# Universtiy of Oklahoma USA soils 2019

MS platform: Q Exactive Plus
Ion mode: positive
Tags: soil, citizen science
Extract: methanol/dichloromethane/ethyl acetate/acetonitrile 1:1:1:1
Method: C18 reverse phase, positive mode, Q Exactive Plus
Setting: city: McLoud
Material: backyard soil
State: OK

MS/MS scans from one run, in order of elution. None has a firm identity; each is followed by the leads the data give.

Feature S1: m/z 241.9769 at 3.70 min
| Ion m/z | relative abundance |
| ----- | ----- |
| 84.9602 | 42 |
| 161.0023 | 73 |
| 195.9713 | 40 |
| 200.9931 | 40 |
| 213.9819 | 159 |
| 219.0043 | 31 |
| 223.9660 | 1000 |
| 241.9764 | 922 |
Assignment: Likely Quinclorac, O=C(O)c1c(Cl)ccc2cc(Cl)cnc12 (C10H5Cl2NO2, [M+H]+). Confidence 0.72.
Possible structures for C10H5Cl2NO2 [M+H]+ (probability): Quinclorac, O=C(O)c1c(Cl)ccc2cc(Cl)cnc12 (72%); 5,7-dichloroquinoline-8-carboxylic acid, O=C(O)c1c(Cl)cc(Cl)c2cccnc12 (4%); other (24%)
Peaks: 241.9764 C10H6Cl2NO2+ precursor; 223.9660 C10H4Cl2NO+ (loss of H2O); 213.9819 C9H6Cl2NO+ (loss of CO)

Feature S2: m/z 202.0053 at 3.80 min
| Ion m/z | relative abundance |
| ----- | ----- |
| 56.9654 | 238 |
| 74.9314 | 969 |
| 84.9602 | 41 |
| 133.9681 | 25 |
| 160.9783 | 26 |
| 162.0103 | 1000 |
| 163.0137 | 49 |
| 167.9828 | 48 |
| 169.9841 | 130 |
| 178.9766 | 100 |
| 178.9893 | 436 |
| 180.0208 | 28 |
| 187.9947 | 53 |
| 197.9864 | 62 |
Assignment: Likely inorganic or metal-containing ion. Confidence 0.65.

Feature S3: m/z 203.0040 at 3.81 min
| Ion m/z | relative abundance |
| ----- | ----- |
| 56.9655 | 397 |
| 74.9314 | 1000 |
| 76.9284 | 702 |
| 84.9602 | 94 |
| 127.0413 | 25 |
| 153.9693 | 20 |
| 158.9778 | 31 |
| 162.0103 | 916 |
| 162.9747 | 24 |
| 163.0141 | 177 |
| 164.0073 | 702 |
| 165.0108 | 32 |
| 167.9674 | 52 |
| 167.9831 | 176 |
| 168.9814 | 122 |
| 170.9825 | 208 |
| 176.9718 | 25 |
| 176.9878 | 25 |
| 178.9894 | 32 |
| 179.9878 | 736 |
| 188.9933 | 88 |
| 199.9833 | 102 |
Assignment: Likely inorganic or metal-containing ion. Confidence 0.65.

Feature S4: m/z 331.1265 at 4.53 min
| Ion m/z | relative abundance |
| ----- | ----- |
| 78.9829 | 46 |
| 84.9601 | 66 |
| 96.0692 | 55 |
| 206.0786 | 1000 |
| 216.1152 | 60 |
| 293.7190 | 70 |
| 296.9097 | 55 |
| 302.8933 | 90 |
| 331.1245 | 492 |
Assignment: Ion formula probably C15H20N2NaO5+. Confidence 0.66.
Peaks: 331.1245 C15H20N2NaO5+ precursor; 206.0786 C9H13NNaO3+

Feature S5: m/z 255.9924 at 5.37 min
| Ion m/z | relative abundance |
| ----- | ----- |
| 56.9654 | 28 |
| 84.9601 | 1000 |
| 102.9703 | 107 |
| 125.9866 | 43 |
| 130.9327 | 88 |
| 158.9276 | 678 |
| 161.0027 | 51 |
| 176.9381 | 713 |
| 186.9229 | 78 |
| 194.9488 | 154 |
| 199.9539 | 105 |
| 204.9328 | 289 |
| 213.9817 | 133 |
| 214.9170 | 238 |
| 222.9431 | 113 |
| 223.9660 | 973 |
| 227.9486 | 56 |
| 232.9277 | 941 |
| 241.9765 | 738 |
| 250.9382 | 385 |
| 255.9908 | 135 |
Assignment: Likely inorganic or metal-containing ion. Confidence 0.65.

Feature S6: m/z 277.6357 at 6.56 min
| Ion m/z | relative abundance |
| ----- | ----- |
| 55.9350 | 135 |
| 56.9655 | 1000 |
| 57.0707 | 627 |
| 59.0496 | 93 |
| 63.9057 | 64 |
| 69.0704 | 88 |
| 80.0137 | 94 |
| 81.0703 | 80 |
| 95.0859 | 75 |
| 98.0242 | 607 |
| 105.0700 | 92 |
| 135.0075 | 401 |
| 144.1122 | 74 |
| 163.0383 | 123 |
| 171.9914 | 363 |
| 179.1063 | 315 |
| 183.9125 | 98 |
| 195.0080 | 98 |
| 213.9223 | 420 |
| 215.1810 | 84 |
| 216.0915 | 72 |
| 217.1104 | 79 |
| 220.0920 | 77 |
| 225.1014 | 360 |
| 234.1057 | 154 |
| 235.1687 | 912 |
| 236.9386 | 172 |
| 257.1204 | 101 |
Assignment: Low-mass fragments fit 69.0704 C5H9+, 59.0496 C3H7O+, 57.0707 C4H9+. No confident formula. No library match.

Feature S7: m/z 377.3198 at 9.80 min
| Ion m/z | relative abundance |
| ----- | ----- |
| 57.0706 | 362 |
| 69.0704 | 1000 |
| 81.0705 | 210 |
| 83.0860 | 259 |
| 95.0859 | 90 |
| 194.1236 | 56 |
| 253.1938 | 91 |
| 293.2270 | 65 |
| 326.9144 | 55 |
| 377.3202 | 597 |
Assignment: C28H41+; most likely C28H44O2 as [M+H-2H2O]+. No structure assigned. Confidence 0.77.
Possible structures for C28H44O2 [M+H-2H2O]+ (probability): 5,6-Epoxyergosterol, CC(C)C(C)C=CC(C)C1CCC2C3=CC4OC45CC(O)CCC5(C)C3CCC21C (11%); CC(C)C(C)C=CC(C)C1CCC2C3=CCC4(O)CC(O)CCC4(C)C3=CCC21C (in silico) (4%); CC(C)C(C)C=CC(C)C1CCC2C3=CC(O)C4=CC(O)CCC4(C)C3CCC21C (in silico) (4%); other (81%)
Peaks: 377.3202 C28H41+ precursor; 293.2270 C22H29+ (loss of C6H12); 95.0859 C7H11+; 83.0860 C6H11+; 81.0705 C6H9+; 69.0704 C5H9+; 57.0706 C4H9+
